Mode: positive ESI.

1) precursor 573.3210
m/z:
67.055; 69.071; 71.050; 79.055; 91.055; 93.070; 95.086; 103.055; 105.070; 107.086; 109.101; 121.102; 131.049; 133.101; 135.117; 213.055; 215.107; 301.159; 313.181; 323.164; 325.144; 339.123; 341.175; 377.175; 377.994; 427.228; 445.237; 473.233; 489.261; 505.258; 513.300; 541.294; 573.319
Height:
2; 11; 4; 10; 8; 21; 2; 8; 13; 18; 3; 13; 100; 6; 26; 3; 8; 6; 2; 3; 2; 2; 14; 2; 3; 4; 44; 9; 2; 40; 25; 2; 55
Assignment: Precursor loses C2H4O2 to 513.300. Small ions: 135.117 C10H15+, 133.101 C10H13+, 121.102 C9H13+, 107.086 C8H11+, 105.070 C8H9+, 103.055 C8H7+, 93.070 C7H9+, 91.055 C7H7+, 79.055 C6H7+, 69.071 C5H9+. No formula scored well. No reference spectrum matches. Elutes at 6.4 min.

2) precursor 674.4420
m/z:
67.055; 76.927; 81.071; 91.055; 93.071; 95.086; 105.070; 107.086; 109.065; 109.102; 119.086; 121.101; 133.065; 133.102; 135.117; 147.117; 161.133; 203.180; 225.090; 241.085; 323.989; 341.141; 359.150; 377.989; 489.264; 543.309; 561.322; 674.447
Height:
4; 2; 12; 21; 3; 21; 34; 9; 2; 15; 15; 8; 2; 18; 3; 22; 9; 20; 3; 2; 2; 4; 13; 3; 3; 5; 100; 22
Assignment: Small ions: 161.133 C12H17+, 147.117 C11H15+, 133.102 C10H13+, 121.101 C9H13+, 119.086 C9H11+, 109.102 C8H13+, 107.086 C8H11+, 105.070 C8H9+, 95.086 C7H11+, 91.055 C7H7+, 81.071 C6H9+. Possible markers: 91.055 (benzyl or tropylium). Candidate ion formulas, none certain: C42H60NO6+ (95% of fragment height). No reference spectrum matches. Elutes at 6.2 min.

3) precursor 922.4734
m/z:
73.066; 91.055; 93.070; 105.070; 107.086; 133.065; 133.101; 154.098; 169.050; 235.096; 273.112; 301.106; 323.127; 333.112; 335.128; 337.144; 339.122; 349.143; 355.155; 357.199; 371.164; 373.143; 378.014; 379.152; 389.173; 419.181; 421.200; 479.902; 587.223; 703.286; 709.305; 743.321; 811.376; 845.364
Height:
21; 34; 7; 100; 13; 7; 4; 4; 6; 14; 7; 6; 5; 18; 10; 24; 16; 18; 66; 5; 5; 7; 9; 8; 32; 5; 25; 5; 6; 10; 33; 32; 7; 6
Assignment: Small ions: 107.086 C8H11+, 105.070 C8H9+, 93.070 C7H9+, 91.055 C7H7+, 73.066 C4H9O+. Possible markers: 91.055 (benzyl or tropylium). No formula scored well. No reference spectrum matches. Elutes at 6.2 min.

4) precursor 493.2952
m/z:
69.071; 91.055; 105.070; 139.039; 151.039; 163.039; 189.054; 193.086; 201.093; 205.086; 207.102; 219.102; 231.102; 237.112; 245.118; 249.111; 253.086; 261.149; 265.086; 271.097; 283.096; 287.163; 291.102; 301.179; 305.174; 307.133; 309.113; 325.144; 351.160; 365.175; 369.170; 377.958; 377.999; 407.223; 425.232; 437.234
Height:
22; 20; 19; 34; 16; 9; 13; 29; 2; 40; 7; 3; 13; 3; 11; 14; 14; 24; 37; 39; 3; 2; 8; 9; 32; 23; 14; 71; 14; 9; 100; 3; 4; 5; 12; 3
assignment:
C5H9+; C7H7+; C8H9+; C7H7O3+; C8H7O3+; -; -; C11H13O3+; -; C12H13O3+; C12H15O3+; -; C14H15O3+; -; C15H17O3+; -; C16H13O3+; C16H21O3+; -; C16H15O4+; -; -; C19H15O3+; -; -; C20H19O3+; C19H17O4+; C20H21O4+; C22H23O4+; C23H25O4+; C22H25O5+; -; -; C26H31O4+ loss of C5H10O; C26H33O5+ loss of C5H8; -
Assignment: Ion formula probably C31H41O5+. Elutes at 6.2 min.

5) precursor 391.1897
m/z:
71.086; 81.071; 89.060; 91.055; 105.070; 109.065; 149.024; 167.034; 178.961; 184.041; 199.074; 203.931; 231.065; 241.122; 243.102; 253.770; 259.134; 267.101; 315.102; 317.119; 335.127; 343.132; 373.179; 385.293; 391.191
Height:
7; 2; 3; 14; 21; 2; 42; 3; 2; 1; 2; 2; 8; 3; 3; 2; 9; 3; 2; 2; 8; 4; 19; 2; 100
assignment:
C5H11+; C6H9+; -; C7H7+; C8H9+; C7H9O+; C8H5O3+; C8H7O4+; -; -; -; -; C13H11O4+; -; C15H15O3+; -; C16H19O3+; -; -; C21H17O3+ loss of C4H10O; -; -; -; -; precursor
Assignment: C25H27O4+; most likely C25H26O4 as [M+H]+. No structure assigned. Likely class: Linear 1,3-diarylpropanoids. Elutes at 6.3 min.
Chance of each structure for C25H26O4 [M+H]+: CC1(C)C=Cc2c(O)c(C(=O)CCc3ccccc3)c3c(c2O1)C=CC(C)(C)O3 (in silico), p=22%; none of these, p=78%

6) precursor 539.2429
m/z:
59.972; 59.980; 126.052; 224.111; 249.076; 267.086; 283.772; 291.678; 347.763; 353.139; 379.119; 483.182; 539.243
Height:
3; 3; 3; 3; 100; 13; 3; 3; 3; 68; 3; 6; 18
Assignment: Candidate ion formulas, none certain: C34H35O6+ (69% of fragment height). If right, neutral C34H34O6, [M+H]+. If C34H35O6+: peaks explained: 483.182 C30H27O6+, 353.139 C21H21O5+, 267.086 C13H15O6+, 249.076 C13H13O5+. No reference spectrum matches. Elutes at 6.2 min.

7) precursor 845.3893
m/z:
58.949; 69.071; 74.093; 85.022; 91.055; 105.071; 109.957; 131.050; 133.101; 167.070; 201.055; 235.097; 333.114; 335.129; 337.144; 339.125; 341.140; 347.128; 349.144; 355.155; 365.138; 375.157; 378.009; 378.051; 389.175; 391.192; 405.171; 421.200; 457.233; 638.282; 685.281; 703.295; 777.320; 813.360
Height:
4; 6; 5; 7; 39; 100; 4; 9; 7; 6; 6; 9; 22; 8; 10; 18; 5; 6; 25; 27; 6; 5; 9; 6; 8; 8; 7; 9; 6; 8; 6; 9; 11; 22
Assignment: Small ions: 133.101 C10H13+, 105.071 C8H9+, 91.055 C7H7+, 69.071 C5H9+. Possible markers: 91.055 (benzyl or tropylium). No formula scored well. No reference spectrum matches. Elutes at 6.3 min.

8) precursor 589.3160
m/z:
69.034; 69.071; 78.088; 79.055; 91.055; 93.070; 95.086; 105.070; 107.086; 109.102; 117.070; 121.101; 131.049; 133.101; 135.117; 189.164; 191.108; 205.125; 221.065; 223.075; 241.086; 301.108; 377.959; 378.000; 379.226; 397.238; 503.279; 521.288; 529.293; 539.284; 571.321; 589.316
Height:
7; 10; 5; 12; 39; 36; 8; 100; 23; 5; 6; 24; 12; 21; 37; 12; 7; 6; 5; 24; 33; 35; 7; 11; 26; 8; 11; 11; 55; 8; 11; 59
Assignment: Small ions: 135.117 C10H15+, 133.101 C10H13+, 121.101 C9H13+, 117.070 C9H9+, 109.102 C8H13+, 107.086 C8H11+, 105.070 C8H9+, 95.086 C7H11+, 93.070 C7H9+, 91.055 C7H7+, 79.055 C6H7+, 69.071 C5H9+, 69.034 C4H5O+. Possible markers: 91.055 (benzyl or tropylium). No formula scored well. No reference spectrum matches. Elutes at 6.1 min.

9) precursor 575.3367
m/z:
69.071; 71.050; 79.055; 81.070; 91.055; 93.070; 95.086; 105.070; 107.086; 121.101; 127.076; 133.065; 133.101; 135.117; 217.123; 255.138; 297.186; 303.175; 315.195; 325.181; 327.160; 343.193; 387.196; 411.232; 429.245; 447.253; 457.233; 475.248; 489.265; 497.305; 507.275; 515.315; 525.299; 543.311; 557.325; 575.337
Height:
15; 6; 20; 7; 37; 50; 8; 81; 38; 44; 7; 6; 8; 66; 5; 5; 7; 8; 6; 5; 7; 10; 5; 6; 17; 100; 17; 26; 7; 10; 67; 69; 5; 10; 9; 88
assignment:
C5H9+; C4H7O+; C6H7+; C6H9+; C7H7+; C7H9+; C7H11+; C8H9+; C8H11+; C9H13+; C7H11O2+; C9H9O+; C10H13+; C10H15+; C14H17O2+; C17H19O2+; C20H25O2+; C22H23O+; -; C21H25O3+; C20H23O4+; C21H27O4+; C26H27O3+; C29H31O2+; C29H33O3+; -; -; -; C31H37O5+ loss of C5H10O; C34H41O3+ loss of C2H6O3; C31H39O6+ loss of C5H8; -; -; C35H43O5+ loss of CH4O; -; precursor
Assignment: C36H47O6+; most likely C36H46O6 as [M+H]+. No structure assigned. Elutes at 6.4 min.

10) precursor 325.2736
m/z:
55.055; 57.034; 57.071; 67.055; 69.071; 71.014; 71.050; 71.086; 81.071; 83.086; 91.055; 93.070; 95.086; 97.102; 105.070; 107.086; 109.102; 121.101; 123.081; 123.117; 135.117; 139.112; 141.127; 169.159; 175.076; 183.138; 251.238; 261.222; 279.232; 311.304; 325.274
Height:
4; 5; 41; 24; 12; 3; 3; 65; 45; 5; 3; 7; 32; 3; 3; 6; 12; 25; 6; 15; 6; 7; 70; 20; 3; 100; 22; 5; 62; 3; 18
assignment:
-; C3H5O+; C4H9+; C5H7+; C5H9+; -; -; C5H11+; C6H9+; C6H11+; -; C7H9+; C7H11+; -; -; C8H11+; C8H13+; C9H13+; C8H11O+; C9H15+; C10H15+; C9H15O+; C9H17O+; C11H21O+; -; C11H19O2+; C17H31O+ loss of C3H6O2; C18H29O+ loss of C2H8O2; -; -; precursor
Assignment: C20H37O3+; most likely C20H36O3 as [M+H]+. No structure assigned. Elutes at 6.1 min.

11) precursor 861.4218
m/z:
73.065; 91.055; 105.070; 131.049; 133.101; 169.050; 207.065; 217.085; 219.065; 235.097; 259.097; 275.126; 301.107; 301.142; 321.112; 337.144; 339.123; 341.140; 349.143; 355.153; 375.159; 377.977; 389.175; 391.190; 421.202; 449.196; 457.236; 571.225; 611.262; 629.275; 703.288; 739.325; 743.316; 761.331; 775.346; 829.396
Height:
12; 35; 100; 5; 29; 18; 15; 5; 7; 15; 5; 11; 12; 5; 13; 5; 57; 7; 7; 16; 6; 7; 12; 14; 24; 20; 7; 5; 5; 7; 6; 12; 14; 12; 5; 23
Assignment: Small ions: 133.101 C10H13+, 105.070 C8H9+, 91.055 C7H7+, 73.065 C4H9O+. Possible markers: 91.055 (benzyl or tropylium). No formula scored well. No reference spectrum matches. Elutes at 6.3 min.

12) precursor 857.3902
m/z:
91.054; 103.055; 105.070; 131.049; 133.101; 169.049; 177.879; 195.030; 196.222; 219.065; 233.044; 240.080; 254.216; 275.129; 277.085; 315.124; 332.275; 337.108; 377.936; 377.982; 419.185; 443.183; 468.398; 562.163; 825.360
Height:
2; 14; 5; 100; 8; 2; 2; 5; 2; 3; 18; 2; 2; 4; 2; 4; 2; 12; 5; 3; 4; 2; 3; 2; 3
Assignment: Small ions: 133.101 C10H13+, 103.055 C8H7+. No formula scored well. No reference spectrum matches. Elutes at 6.2 min.

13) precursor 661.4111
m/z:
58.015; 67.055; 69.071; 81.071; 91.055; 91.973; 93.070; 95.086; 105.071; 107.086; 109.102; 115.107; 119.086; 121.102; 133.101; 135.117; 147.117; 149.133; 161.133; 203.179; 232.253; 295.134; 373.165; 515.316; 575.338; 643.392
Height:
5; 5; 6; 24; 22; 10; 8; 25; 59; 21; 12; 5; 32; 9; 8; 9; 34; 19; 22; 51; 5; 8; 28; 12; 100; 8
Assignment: Small ions: 161.133 C12H17+, 149.133 C11H17+, 147.117 C11H15+, 135.117 C10H15+, 133.101 C10H13+, 121.102 C9H13+, 119.086 C9H11+, 109.102 C8H13+, 107.086 C8H11+, 105.071 C8H9+, 95.086 C7H11+, 93.070 C7H9+, 91.055 C7H7+, 81.071 C6H9+, 69.071 C5H9+. Possible markers: 91.055 (benzyl or tropylium). Candidate ion formulas, none certain: C41H57O7+ (94% of fragment height). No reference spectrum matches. Elutes at 6.3 min.

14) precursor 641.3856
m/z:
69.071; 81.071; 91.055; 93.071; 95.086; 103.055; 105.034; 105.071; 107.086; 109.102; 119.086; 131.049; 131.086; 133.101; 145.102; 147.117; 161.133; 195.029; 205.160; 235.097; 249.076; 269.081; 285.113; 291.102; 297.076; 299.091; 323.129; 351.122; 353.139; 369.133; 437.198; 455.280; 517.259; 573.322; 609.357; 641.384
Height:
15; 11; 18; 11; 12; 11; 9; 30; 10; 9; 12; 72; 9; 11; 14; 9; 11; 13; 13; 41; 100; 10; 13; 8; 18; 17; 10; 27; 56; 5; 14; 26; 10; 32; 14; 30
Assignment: Small ions: 161.133 C12H17+, 147.117 C11H15+, 145.102 C11H13+, 133.101 C10H13+, 131.086 C10H11+, 119.086 C9H11+, 109.102 C8H13+, 107.086 C8H11+, 105.071 C8H9+, 103.055 C8H7+, 95.086 C7H11+, 93.071 C7H9+, 91.055 C7H7+, 81.071 C6H9+, 69.071 C5H9+. Possible markers: 91.055 (benzyl or tropylium). No formula scored well. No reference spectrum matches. Elutes at 6.4 min.

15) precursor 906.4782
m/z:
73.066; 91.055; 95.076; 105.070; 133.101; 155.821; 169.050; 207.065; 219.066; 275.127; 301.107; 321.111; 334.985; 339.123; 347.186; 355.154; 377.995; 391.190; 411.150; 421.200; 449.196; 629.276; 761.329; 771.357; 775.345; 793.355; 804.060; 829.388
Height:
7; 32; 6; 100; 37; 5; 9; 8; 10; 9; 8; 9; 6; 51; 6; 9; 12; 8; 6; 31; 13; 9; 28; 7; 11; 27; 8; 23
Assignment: Small ions: 133.101 C10H13+, 105.070 C8H9+, 91.055 C7H7+, 73.066 C4H9O+. Possible markers: 91.055 (benzyl or tropylium). No formula scored well. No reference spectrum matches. Elutes at 6.3 min.

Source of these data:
Organism or sample type: Secamone ligustrifolia
Mass spectrometer: Q Exactive
Method: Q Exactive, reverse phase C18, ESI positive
Extract: ethyl acetate (100%)
Material: leaves
Study: sdiv ecometabolomics toydataset
Keywords: ecometabolomics
